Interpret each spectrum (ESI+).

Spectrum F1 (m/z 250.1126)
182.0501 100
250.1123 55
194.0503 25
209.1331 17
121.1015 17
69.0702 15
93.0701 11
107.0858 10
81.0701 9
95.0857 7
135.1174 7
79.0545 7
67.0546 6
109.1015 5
Ion C11H16N5S+, likely [M+H]+ of C11H15N5S; structure open. Eluted at 3.8 min.
Fragment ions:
m/z 67.0546 C5H7+
m/z 69.0702 C5H9+
m/z 79.0545 C6H7+
m/z 81.0701 C6H9+
m/z 93.0701 C7H9+
m/z 95.0857 C7H11+
m/z 107.0858 C8H11+
m/z 109.1015 C8H13+
m/z 182.0501 C6H8N5S+ (C5H8 lost)
m/z 194.0503 C7H8N5S+ (C4H8 lost)
m/z 250.1123 C11H16N5S+ (precursor)
Possible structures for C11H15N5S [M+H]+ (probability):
N-(3-methylbut-2-enyl)-2-methylsulfanyl-7H-purin-6-amine, CSc1nc(NCC=C(C)C)c2[nH]cnc2n1 0.15
N-(3-methylbut-3-enyl)-2-methylsulfanyl-7H-purin-6-amine, C=C(C)CCNc1nc(SC)nc2nc[nH]c12 0.04
none of these 0.81

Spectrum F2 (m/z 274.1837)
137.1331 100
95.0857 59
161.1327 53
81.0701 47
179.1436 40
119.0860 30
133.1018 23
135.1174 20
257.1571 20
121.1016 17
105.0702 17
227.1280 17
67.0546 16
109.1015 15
Ion formula probably C14H28NO2S+. Eluted at 3.9 min.
Fragment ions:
m/z 67.0546 C5H7+
m/z 81.0701 C6H9+
m/z 95.0857 C7H11+
m/z 105.0702 C8H9+
m/z 109.1015 C8H13+
m/z 119.0860 C9H11+
m/z 121.1016 C9H13+
m/z 133.1018 C10H13+
m/z 135.1174 C10H15+
m/z 137.1331 C10H17+
m/z 161.1327 C12H17+
m/z 179.1436 C12H19O+ (C2H9NOS lost)
m/z 257.1571 C14H25O2S+ (NH3 lost)

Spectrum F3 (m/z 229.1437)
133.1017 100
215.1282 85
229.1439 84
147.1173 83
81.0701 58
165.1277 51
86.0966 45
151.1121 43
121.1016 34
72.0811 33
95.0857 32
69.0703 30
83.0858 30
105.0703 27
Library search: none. Formula: undetermined. Losses from the precursor: CH2O2 + H2O to 165.1277, C6H10O4 to 83.0858. Small ions: 121.1016 C9H13+, 95.0857 C7H11+, 86.0966 C5H12N+, 83.0858 C6H11+, 81.0701 C6H9+, 72.0811 C4H10N+, 69.0703 C5H9+. Often a marker: 86.0966 (leucine or isoleucine immonium); isomers are possible. Eluted at 3.9 min.

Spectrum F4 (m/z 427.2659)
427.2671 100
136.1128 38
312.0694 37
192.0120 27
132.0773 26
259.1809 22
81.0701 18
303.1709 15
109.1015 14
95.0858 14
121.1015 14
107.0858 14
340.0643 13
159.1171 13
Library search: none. Formula: undetermined. Small ions: 159.1171 C12H15+, 136.1128 C9H14N+, 121.1015 C9H13+, 109.1015 C8H13+, 107.0858 C8H11+, 95.0858 C7H11+, 81.0701 C6H9+. Eluted at 3.9 min.

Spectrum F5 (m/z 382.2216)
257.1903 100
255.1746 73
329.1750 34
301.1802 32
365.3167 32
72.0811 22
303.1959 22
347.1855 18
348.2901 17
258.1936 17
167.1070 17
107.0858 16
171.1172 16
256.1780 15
Ion formula probably C20H32NO6+. Eluted at 4.1 min.
Fragment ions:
m/z 107.0858 C8H11+
m/z 167.1070 C10H15O2+
m/z 171.1172 C13H15+
m/z 255.1746 C18H23O+
m/z 257.1903 C18H25O+
m/z 301.1802 C19H25O3+ (CH7NO3 lost)
m/z 303.1959 C19H27O3+ (CH5NO3 lost)
m/z 329.1750 C20H25O4+ (2 H2O + NH3 lost)
m/z 347.1855 C20H27O5+ (H2O + NH3 lost)

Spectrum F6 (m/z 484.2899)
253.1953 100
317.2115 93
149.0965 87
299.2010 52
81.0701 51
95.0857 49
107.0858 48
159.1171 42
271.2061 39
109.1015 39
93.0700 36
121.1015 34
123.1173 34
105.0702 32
Ion formula probably C25H42NO8+. Eluted at 4.1 min.
Fragment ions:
m/z 81.0701 C6H9+
m/z 93.0700 C7H9+
m/z 95.0857 C7H11+
m/z 105.0702 C8H9+
m/z 107.0858 C8H11+
m/z 109.1015 C8H13+
m/z 121.1015 C9H13+
m/z 123.1173 C9H15+
m/z 149.0965 C10H13O+
m/z 159.1171 C12H15+
m/z 253.1953 C19H25+
m/z 271.2061 C19H27O+
m/z 317.2115 C20H29O3+

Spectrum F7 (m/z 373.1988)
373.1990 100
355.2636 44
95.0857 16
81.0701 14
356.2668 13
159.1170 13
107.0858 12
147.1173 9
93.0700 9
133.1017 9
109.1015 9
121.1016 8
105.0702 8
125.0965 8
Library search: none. Formula: undetermined. Small ions: 159.1170 C12H15+, 147.1173 C11H15+, 133.1017 C10H13+, 125.0965 C8H13O+, 121.1016 C9H13+, 109.1015 C8H13+, 107.0858 C8H11+, 105.0702 C8H9+, 95.0857 C7H11+, 93.0700 C7H9+, 81.0701 C6H9+. Eluted at 4.1 min.

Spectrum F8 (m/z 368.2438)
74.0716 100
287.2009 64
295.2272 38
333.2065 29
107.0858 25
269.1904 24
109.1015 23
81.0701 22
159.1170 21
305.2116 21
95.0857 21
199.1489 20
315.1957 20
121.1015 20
Ion C20H34NO5+, likely [M+NH4]+ of C20H30O5; structure open. Eluted at 4.1 min.
Fragment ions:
m/z 81.0701 C6H9+
m/z 95.0857 C7H11+
m/z 107.0858 C8H11+
m/z 109.1015 C8H13+
m/z 121.1015 C9H13+
m/z 159.1170 C12H15+
m/z 199.1489 C15H19+
m/z 269.1904 C19H25O+ (CH9NO4 lost)
m/z 287.2009 C19H27O2+ (CH7NO3 lost)
m/z 295.2272 C18H31O3+ (C2H3NO2 lost)
m/z 305.2116 C19H29O3+ (CH5NO2 lost)
m/z 315.1957 C20H27O3+ (2 H2O + NH3 lost)
m/z 333.2065 C20H29O4+ (H2O + NH3 lost)

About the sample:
Species: Mus musculus
Instrument: Q-Exactive
Material: feces
Genotype: Apoe knockout
Project: ApoEKO IHC mousegut
